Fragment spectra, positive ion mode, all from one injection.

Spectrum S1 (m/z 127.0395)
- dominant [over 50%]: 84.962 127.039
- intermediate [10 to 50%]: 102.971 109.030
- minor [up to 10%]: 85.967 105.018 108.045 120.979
Tentative composition C6H7O3+. This scan alone may not settle the call. Observed at 1.1 min.

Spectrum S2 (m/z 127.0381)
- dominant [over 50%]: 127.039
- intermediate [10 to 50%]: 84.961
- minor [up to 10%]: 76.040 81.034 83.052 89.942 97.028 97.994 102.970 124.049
Precursor loses CH2O to 97.028, CH2O2 to 81.034. Observed at 1.2 min.

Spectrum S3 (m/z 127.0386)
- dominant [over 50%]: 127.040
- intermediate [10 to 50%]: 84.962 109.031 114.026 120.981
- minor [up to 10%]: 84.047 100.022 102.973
Tentative composition C6H7O3+. This scan alone may not settle the call. Observed at 1.3 min.

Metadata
Mass spectrometer: impact
Study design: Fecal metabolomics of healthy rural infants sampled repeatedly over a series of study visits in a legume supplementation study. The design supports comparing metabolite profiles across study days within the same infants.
Run type: standard
Method: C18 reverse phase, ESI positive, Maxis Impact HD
Dataset: Malawi Legume Study
Keywords: Stool, metabolomics
